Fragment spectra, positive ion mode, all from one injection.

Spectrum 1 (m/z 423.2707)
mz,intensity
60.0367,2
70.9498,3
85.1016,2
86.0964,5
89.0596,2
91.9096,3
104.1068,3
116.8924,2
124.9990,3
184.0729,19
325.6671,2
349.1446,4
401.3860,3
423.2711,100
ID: Small ions: 104.1068 C5H14NO+, 89.0596 C4H9O2+, 86.0964 C5H12N+, 85.1016 C6H13+. Observed at 6.1 min.

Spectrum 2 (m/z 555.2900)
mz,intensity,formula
57.0704,13,C4H9+
71.0857,14,C5H11+
81.0701,5,C6H9+
83.0856,5,C6H11+
95.0854,12,C7H11+
98.9842,27,H4O4P+
109.0287,4,C6H5O2+
155.0103,100,C3H8O5P+
184.0735,10,C9H12O4+•
239.2369,4,C16H31O+
313.2730,50,C19H37O3+
ID: A weak lead: LPI 16:0, C25H49O12P, [M+H-H2O]+. (p = 0.63). Observed at 6.1 min.

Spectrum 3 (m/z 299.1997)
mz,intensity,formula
55.0546,6,C4H7+
57.0344,5,C3H5O+
67.0548,9,C5H7+
77.8876,5,
81.0698,10,C6H9+
85.0285,50,C4H5O2+
95.0795,5,
95.0854,11,C7H11+
102.1180,6,
129.0694,30,C10H9+
133.1011,7,C10H13+
143.0856,24,C11H11+
145.1014,6,C11H13+
147.1161,6,C11H15+
155.0853,9,C12H11+
157.1016,8,C12H13+
159.0654,73,
169.1010,14,C13H13+
171.1172,8,C13H15+
181.1027,7,
183.1167,14,C14H15+
197.1319,7,C15H17+
215.9288,6,
225.1637,31,C17H21+ loss of C3H6O2
249.1641,24,C19H21+ loss of CH6O2
267.1735,29,C19H23O+ loss of CH4O
299.2010,100,precursor
ID: The ion is C20H27O2+. A better scan would help confirm this. (p = 0.97). Observed at 6.1 min.

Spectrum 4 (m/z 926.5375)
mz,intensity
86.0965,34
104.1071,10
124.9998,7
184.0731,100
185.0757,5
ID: Small ions: 104.1071 C5H14NO+, 86.0965 C5H12N+. Observed at 6.1 min.

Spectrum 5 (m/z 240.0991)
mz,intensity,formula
71.0732,3,
86.0965,58,C5H12N+
124.9998,58,C2H6O4P+
181.0259,40,C5H10O5P+ loss of C3H9N
184.0735,3,C5H15NO4P+ loss of C3H4O
240.0994,100,precursor
ID: Tentatively C[N+](C)(C)CCOP(=O)(O)OCCC=O or a related isomer (C8H19NO5P, [M]+). Likely class: Organic phosphoric acids and derivatives. (p = 0.50). Observed at 6.1 min.
Structure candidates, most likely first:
  Glycero-3-phosphocholine, C[N+](C)(C)CCOP(=O)([O-])OCC(O)CO as [M+H-H2O]+ 0.30
  C[N+](C)(C)CCOP(=O)(O)OCCC=O as [M]+ 0.21
  C[N+](C)(C)CCOP(=O)([O-])OCC1CO1 as [M+H]+ 0.06
  2-oxopropyl 2-(trimethylazaniumyl)ethyl phosphate, CC(=O)COP(=O)([O-])OCC[N+](C)(C)C as [M]+ 0.06
  something else 0.37

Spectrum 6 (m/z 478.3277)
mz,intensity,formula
57.0703,9,C4H9+
71.0732,6,
71.0858,7,C5H11+
81.0700,9,C6H9+
85.1013,5,C6H13+
86.0965,100,C5H12N+
95.0854,13,C7H11+
124.9996,23,C2H6O4P+
163.0156,29,C5H8O4P+
181.0264,8,C5H10O5P+
184.0730,25,C5H15NO4P+
337.2730,28,C21H37O3+
338.2772,5,
419.2551,14,C21H40O6P+ loss of C3H9N
478.3288,99,precursor
ID: Probably LPC 16:0, C24H50NO7P, as [M+H-H2O]+. (p = 0.80). Observed at 6.1 min.

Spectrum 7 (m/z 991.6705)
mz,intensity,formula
86.0964,10,C5H12N+
104.1069,12,C5H14NO+
184.0732,100,C5H15NO4P+
ID: Best ion formula, uncertain: C48H101N2O14P2+. (p = 0.73). Observed at 6.1 min.

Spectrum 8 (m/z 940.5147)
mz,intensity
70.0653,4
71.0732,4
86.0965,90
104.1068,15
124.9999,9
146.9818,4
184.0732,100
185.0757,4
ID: Small ions: 104.1068 C5H14NO+, 86.0965 C5H12N+. Observed at 6.2 min.

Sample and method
Source: Mus musculus
MS platform: Q Exactive
Preparation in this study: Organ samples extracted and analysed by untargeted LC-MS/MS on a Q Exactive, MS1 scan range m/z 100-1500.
Sample: sex: female; material: heart
Study: ABX 3D Mouse Plates 22-28
